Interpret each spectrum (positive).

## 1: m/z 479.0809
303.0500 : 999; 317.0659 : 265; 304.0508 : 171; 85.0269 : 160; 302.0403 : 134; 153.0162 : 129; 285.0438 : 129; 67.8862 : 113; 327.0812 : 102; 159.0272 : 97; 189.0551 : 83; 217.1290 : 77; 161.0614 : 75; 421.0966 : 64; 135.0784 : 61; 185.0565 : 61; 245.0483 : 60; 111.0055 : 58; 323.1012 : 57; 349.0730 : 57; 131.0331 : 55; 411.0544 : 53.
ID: [M+H]+ of C21H18O13; probably Quercetin-3-O-glucuronide, O=C(O)C1OC(Oc2c(-c3ccc(O)c(O)c3)oc3cc(O)cc(O)c3c2=O)C(O)C(O)C1O or a near isomer. Likely class: Flavonoids. tR 8.4 min.
Peak formulas, by exact mass: 131.0331 C5H7O4+; 189.0551 C11H9O3+; 302.0403 C15H10O7+•; 303.0500 C15H11O7+; 317.0659 C16H13O7+; 411.0544 C17H15O12+ loss of C4H4O
Ranked candidates for C21H18O13 [M+H]+: Quercetin-3-O-glucuronide, O=C(O)C1OC(Oc2c(-c3ccc(O)c(O)c3)oc3cc(O)cc(O)c3c2=O)C(O)C(O)C1O (15%); something else (85%)

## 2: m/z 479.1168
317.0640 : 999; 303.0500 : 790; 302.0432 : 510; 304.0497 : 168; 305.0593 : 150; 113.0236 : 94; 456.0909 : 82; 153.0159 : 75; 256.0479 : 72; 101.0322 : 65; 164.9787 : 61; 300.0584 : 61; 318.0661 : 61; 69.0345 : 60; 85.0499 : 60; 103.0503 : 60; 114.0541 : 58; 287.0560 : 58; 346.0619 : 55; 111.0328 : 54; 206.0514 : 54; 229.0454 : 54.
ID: Composition C22H23O12+; not identified further. A better scan would help confirm this. tR 8.4 min.
Peak formulas, by exact mass: 113.0236 C5H5O3+; 287.0560 C15H11O6+; 302.0432 C15H10O7+•; 303.0500 C15H11O7+; 317.0640 C16H13O7+

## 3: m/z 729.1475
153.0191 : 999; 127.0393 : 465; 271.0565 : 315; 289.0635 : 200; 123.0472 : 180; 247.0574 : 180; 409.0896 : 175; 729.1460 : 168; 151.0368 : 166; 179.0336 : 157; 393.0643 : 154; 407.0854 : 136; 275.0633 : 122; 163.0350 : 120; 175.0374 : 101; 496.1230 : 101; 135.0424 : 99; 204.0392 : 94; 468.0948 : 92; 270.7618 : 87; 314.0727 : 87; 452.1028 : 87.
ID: Tentative composition C34H33O16S+. A better scan would help confirm this. tR 8.4 min.
Peak formulas, by exact mass: 123.0472 C4H11O2S+; 127.0393 C6H7O3+; 179.0336 C9H7O4+; 247.0574 C17H11S+; 271.0565 C19H11S+; 729.1460 C34H33O16S+ (precursor)

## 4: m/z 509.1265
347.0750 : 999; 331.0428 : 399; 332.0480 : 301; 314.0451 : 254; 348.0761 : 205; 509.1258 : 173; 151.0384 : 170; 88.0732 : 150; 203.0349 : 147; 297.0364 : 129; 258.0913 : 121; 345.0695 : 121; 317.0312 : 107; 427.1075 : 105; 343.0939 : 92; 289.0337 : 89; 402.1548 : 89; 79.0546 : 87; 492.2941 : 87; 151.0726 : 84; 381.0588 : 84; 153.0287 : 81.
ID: C23H25O13+; most likely C23H24O13 as [M+H]+. No structure assigned. tR 8.4 min.

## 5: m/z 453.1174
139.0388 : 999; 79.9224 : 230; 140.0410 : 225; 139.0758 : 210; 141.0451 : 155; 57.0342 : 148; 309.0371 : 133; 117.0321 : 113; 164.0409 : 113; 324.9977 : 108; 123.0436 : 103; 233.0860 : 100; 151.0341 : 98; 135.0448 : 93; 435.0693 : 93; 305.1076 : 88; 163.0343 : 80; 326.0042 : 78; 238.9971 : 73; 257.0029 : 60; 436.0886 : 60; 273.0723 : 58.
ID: Tentative composition C24H21O9+. A better scan would help confirm this. tR 8.7 min.
Peak formulas, by exact mass: 57.0342 C3H5O+; 123.0436 C7H7O2+; 135.0448 C8H7O2+; 139.0388 C7H7O3+; 139.0758 C8H11O2+; 309.0371 C17H9O6+
Ranked candidates for C24H20O9 [M+H]+: Epigallocatechin 3-O-p-coumarate, O=C(C=Cc1ccc(O)cc1)OC1Cc2c(O)cc(O)cc2OC1c1cc(O)c(O)c(O)c1 (7%); CC(=O)Oc1ccccc1C(=O)OC1Cc2c(O)cc(O)cc2OC1c1ccc(O)c(O)c1 (5%); something else (88%)

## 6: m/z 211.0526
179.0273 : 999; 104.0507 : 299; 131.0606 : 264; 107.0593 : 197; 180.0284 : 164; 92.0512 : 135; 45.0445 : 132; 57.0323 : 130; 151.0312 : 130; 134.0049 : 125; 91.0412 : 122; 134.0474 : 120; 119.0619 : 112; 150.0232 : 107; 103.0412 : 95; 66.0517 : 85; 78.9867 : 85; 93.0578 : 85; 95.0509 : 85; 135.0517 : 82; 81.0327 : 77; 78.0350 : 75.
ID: C9H11N2O2S+; most likely C9H10N2O2S as [M+H]+. No structure assigned. tR 8.7 min.
Peak formulas, by exact mass: 81.0327 C5H5O+; 91.0412 C6H5N+•; 107.0593 C6H7N2+; 131.0606 C8H7N2+ loss of CH4O2S; 134.0049 C7H4NS+ loss of C2H7NO2; 134.0474 C7H6N2O+•; 151.0312 C7H7N2S+ loss of C2H4O2; 179.0273 C8H7N2OS+ loss of CH4O

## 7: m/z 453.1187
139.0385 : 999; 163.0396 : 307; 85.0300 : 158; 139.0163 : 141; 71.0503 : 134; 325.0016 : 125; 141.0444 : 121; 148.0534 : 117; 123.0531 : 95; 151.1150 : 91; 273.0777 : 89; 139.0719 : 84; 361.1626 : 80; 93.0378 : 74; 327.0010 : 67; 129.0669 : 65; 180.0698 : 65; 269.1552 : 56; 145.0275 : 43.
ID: Tentative composition C24H21O9+. A better scan would help confirm this. tR 8.7 min.
Peak formulas, by exact mass: 139.0385 C7H7O3+; 145.0275 C9H5O2+; 163.0396 C9H7O3+
Ranked candidates for C24H20O9 [M+H]+: CC(=O)Oc1ccccc1C(=O)OC1Cc2c(O)cc(O)cc2OC1c1ccc(O)c(O)c1 (17%); Epigallocatechin 3-O-p-coumarate, O=C(C=Cc1ccc(O)cc1)OC1Cc2c(O)cc(O)cc2OC1c1cc(O)c(O)c(O)c1 (10%); O=C(C=Cc1ccccc1O)OC1Cc2c(O)cc(O)cc2OC1c1cc(O)c(O)c(O)c1 (3%); Cc1c(O)cc(C=CC(=O)O)c2cc(C3Oc4cc(O)cc(O)c4CC3O)cc(=O)c(O)c12 (3%); something else (67%)

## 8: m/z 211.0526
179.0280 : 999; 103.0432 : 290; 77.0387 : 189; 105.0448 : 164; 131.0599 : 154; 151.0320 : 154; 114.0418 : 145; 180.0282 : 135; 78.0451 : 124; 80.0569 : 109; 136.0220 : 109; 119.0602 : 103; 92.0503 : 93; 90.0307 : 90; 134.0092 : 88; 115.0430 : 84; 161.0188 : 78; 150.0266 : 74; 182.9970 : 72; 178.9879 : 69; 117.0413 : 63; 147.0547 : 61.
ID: C9H11N2O2S+; most likely C9H10N2O2S as [M+H]+. No structure assigned. tR 8.7 min.
Peak formulas, by exact mass: 77.0387 C6H5+; 92.0503 C6H6N+; 105.0448 C6H5N2+; 119.0602 C7H7N2+ loss of C2H4O2S; 131.0599 C8H7N2+ loss of CH4O2S; 136.0220 C7H6NS+ loss of C2H5NO2; 147.0547 C8H7N2O+ loss of CH4OS; 151.0320 C7H7N2S+ loss of C2H4O2; 179.0280 C8H7N2OS+ loss of CH4O

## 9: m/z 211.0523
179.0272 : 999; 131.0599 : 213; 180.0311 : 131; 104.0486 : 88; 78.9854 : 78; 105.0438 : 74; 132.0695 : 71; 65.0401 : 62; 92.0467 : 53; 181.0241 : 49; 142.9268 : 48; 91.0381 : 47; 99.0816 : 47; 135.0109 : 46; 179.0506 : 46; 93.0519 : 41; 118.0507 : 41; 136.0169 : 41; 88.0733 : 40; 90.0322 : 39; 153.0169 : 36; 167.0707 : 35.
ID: C9H11N2O2S+; most likely C9H10N2O2S as [M+H]+. No structure assigned. A better scan would help confirm this. tR 8.7 min.
Peak formulas, by exact mass: 78.9854 CH3O2S+; 104.0486 C7H6N+; 105.0438 C6H5N2+; 131.0599 C8H7N2+ loss of CH4O2S; 179.0272 C8H7N2OS+ loss of CH4O

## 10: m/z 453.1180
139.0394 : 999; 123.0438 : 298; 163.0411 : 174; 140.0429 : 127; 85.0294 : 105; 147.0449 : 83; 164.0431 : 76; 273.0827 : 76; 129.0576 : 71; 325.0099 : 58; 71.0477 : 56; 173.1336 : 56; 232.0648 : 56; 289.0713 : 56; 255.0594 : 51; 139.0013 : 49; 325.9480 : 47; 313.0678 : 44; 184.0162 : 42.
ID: Tentative composition C24H21O9+. A better scan would help confirm this. tR 8.7 min.
Peak formulas, by exact mass: 123.0438 C7H7O2+; 139.0394 C7H7O3+; 289.0713 C15H13O6+
Ranked candidates for C24H20O9 [M+H]+: Epigallocatechin 3-O-p-coumarate, O=C(C=Cc1ccc(O)cc1)OC1Cc2c(O)cc(O)cc2OC1c1cc(O)c(O)c(O)c1 (7%); CC(=O)Oc1ccccc1C(=O)OC1Cc2c(O)cc(O)cc2OC1c1ccc(O)c(O)c1 (5%); something else (88%)

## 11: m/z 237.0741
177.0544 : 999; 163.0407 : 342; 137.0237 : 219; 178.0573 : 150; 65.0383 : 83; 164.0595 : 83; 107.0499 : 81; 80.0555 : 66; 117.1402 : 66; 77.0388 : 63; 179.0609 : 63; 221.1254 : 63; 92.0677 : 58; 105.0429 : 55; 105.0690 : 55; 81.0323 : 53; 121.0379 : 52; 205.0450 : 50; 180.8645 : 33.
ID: Tentative composition C12H13O5+. A better scan would help confirm this. tR 8.7 min.
Peak formulas, by exact mass: 65.0383 C5H5+; 77.0388 C6H5+; 81.0323 C5H5O+; 105.0690 C8H9+; 107.0499 C7H7O+; 137.0237 C7H5O3+; 177.0544 C10H9O3+ loss of C2H4O2
Ranked candidates for C12H12O5 [M+H]+: O-acetylferulic acid, COc1cc(C=CC(=O)O)ccc1OC(C)=O (11%); something else (89%)

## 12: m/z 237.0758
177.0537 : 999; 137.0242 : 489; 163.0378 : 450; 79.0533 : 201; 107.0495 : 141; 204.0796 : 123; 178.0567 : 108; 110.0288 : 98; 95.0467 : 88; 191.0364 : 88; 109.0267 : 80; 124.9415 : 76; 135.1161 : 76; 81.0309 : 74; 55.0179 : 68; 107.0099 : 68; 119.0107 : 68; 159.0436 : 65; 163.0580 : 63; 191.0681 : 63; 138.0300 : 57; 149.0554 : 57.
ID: Tentative composition C12H13O5+. A better scan would help confirm this. tR 8.7 min.
Peak formulas, by exact mass: 55.0179 C3H3O+; 79.0533 C6H7+; 107.0495 C7H7O+; 159.0436 C10H7O2+ loss of C2H6O3; 163.0378 C9H7O3+ loss of C3H6O2; 177.0537 C10H9O3+ loss of C2H4O2
Ranked candidates for C12H12O5 [M+H]+: O-acetylferulic acid, COc1cc(C=CC(=O)O)ccc1OC(C)=O (11%); something else (89%)

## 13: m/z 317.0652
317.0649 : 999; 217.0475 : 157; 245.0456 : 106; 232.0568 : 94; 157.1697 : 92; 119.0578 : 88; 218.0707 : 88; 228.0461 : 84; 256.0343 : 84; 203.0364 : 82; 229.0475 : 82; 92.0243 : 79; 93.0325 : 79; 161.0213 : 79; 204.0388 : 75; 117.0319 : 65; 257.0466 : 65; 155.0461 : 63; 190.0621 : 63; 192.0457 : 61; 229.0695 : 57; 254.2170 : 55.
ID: Composition C16H13O7+; not identified further. A better scan would help confirm this. tR 8.7 min.

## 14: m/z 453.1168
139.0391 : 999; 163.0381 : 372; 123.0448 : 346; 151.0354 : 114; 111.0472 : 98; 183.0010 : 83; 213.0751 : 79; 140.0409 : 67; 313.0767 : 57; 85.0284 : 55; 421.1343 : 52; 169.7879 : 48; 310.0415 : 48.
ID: C24H21O9+; most likely C24H20O9 as [M+H]+. No structure assigned. Likely class: Flavonoids. tR 8.7 min.
Peak formulas, by exact mass: 85.0284 C4H5O2+; 123.0448 C7H7O2+; 139.0391 C7H7O3+; 163.0381 C9H7O3+; 213.0751 C10H13O5+
Ranked candidates for C24H20O9 [M+H]+: O=C(C=Cc1ccc(O)c(O)c1)OC1Cc2c(O)cc(O)cc2OC1c1ccc(O)c(O)c1 (51%); Cinchonain-Ib, O=C1CC(c2ccc(O)c(O)c2)c2c(cc(O)c3c2OC(c2ccc(O)c(O)c2)C(O)C3)O1 (3%); something else (46%)

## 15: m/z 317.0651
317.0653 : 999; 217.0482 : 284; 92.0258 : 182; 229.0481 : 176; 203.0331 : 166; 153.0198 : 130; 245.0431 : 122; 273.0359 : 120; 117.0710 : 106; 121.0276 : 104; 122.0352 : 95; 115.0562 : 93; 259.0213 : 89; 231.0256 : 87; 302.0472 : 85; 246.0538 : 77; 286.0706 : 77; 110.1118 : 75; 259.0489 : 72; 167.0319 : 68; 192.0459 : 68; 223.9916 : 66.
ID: Composition C16H13O7+; not identified further. tR 8.7 min.

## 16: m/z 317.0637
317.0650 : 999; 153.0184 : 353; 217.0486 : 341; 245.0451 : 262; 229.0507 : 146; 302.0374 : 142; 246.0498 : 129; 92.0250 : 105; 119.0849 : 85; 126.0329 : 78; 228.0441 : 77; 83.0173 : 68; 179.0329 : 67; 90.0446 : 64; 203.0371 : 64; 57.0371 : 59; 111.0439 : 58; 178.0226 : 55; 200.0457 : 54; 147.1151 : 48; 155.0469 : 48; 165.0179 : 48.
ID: Composition C16H13O7+; not identified further. tR 8.8 min.

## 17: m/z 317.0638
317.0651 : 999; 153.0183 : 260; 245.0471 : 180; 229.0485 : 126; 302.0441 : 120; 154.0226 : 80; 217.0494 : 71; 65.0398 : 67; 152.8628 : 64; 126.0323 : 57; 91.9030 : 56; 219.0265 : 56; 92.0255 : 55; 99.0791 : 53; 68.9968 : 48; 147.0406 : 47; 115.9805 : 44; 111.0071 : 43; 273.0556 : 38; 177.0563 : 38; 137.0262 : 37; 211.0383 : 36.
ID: Composition C16H13O7+; not identified further. tR 8.8 min.

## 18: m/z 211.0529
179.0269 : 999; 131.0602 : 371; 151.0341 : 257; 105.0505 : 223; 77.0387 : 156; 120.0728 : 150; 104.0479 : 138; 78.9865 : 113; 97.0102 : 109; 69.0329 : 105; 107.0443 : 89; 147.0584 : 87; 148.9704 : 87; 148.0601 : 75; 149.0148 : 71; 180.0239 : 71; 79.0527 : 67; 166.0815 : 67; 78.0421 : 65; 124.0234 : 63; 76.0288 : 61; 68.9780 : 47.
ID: C9H11N2O2S+; most likely C9H10N2O2S as [M+H]+. No structure assigned. tR 8.8 min.
Peak formulas, by exact mass: 69.0329 C4H5O+; 77.0387 C6H5+; 97.0102 C5H5S+; 131.0602 C8H7N2+ loss of CH4O2S; 179.0269 C8H7N2OS+ loss of CH4O

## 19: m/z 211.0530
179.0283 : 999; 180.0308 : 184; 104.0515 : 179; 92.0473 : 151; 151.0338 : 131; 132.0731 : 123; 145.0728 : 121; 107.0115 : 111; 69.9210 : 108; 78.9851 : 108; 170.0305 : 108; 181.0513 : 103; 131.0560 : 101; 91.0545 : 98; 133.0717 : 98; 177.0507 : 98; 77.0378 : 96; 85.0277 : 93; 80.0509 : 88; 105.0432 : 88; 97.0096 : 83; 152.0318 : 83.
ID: Tentative composition C9H11N2O2S+. A better scan would help confirm this. tR 8.8 min.

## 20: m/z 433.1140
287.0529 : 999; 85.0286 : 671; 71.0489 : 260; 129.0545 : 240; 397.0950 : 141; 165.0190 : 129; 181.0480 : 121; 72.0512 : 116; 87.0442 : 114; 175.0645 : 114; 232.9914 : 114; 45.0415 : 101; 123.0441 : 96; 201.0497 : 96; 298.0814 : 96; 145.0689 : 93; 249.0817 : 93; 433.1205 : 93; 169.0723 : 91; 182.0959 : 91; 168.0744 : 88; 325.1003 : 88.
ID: Precursor loses 2 H2O to 397.0950. Fragments with one fitting formula: 123.0441 C7H7O2+, 87.0442 C4H7O2+, 85.0286 C4H5O2+. tR 8.8 min.

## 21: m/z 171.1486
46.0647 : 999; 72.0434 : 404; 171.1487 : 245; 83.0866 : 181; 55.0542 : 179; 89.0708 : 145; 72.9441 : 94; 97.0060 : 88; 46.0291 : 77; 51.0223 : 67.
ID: [M+H]+ of C9H18N2O, probably 3-Cyclohexyl-1,1-dimethylurea, CN(C)C(=O)NC1CCCCC1. Likely class: Organic carbonic acids and derivatives. tR 8.8 min.
Peak formulas, by exact mass: 46.0291 CH4NO+; 46.0647 C2H8N+; 51.0223 C4H3+; 55.0542 C4H7+; 72.0434 C3H6NO+ loss of C6H13N; 89.0708 C3H9N2O+ loss of C6H10; 171.1487 C9H19N2O+ (precursor)
Ranked candidates for C9H18N2O [M+H]+: 3-Cyclohexyl-1,1-dimethylurea, CN(C)C(=O)NC1CCCCC1 (80%); something else (20%)

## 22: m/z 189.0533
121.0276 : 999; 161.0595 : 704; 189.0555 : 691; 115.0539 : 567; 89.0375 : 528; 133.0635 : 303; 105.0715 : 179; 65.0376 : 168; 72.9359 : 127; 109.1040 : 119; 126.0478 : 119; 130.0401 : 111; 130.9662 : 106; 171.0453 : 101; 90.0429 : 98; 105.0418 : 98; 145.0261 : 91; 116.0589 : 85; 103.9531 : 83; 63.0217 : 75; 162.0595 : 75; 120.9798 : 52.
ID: [M+H]+ of C11H8O3; probably Plumbagin, CC1=CC(=O)c2c(O)cccc2C1=O or a near isomer. Likely class: Naphthalenes. tR 9.0 min.
Peak formulas, by exact mass: 65.0376 C5H5+; 89.0375 C7H5+; 115.0539 C9H7+ loss of C2H2O3; 121.0276 C7H5O2+ loss of C4H4O; 130.0401 C9H6O+•; 133.0635 C9H9O+ loss of C2O2; 161.0595 C10H9O2+ loss of CO; 189.0555 C11H9O3+ (precursor)
Ranked candidates for C11H8O3 [M+H]+: Plumbagin, CC1=CC(=O)c2c(O)cccc2C1=O (29%); Isoplumbagin, CC1=CC(=O)c2cccc(O)c2C1=O (7%); something else (64%)

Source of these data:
Organism or sample type: Nepenthes x ventrata
Mass spectrometer: Bruker Daltonics maXis series
Preparation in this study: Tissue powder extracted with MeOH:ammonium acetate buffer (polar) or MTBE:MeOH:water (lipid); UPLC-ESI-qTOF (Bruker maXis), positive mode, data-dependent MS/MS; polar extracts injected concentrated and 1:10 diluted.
Run details: treatment: fed Drosophila melanogaster; time: 72 h; method: concentrated injection, positive mode; extract: polar (methanol buffer); material: leaf blade
Title: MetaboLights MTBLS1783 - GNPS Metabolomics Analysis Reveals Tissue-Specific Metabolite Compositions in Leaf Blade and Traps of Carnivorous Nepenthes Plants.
Keywords: GNPS Metabolomics MetaboLights
